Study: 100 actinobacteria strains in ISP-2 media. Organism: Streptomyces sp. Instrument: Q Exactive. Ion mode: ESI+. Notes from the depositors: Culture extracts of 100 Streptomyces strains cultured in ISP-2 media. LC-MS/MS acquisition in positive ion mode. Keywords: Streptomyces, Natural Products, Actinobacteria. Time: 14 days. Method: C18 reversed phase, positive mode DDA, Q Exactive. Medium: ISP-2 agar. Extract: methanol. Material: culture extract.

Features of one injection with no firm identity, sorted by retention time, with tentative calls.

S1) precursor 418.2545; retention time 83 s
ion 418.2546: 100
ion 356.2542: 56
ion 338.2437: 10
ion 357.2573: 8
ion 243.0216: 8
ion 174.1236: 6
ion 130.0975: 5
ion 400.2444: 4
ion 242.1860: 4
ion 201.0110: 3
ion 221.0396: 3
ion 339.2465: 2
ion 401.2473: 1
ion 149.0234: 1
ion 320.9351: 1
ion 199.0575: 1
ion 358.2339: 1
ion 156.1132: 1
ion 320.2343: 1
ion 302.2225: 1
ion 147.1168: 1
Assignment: Candidate ion formulas, none certain: C19H36N3O7+ (69% of fragment height). The first would be C19H35N3O7 as [M+H]+. Assuming C19H36N3O7+: assigned ions: 400.2444 C19H34N3O6+, 356.2542 C18H34N3O4+, 338.2437 C18H32N3O3+, 242.1860 C12H24N3O2+, 221.0396 C6H9N2O7+, 174.1236 C7H16N3O2+, 130.0975 C5H12N3O+.

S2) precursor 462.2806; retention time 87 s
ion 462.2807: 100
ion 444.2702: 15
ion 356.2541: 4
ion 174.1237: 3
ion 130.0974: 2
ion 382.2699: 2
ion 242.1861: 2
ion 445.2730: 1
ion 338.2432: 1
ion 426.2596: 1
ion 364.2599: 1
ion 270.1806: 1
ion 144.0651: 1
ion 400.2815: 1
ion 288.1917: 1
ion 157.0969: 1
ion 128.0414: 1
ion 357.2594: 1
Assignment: Best ion formula, uncertain: C21H40N3O8+.
Annotated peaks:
  m/z 130.0974 C5H12N3O+
  m/z 144.0651 C6H10NO3+
  m/z 174.1237 C7H16N3O2+
  m/z 242.1861 C12H24N3O2+
  m/z 270.1806 C13H24N3O3+
  m/z 338.2432 C18H32N3O3+
  m/z 356.2541 C18H34N3O4+
  m/z 364.2599 C20H34N3O3+ loss of CH6O5
  m/z 382.2699 C20H36N3O4+ loss of CH4O4
  m/z 400.2815 C20H38N3O5+ loss of CH2O3
  m/z 426.2596 C21H36N3O6+ loss of 2 H2O
  m/z 444.2702 C21H38N3O7+ loss of H2O
  m/z 462.2807 C21H40N3O8+ (precursor)

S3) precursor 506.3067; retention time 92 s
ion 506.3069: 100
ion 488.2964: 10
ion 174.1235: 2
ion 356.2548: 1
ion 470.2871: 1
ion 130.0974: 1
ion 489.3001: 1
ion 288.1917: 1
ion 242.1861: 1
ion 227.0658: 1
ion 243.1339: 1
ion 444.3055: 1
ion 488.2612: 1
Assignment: Candidate ion formulas, none certain: C23H44N3O9+ (88% of fragment height). Precursor loses H2O to 488.2964. Low-mass fragments fit 174.1235 C7H16N3O2+, 130.0974 C5H12N3O+.
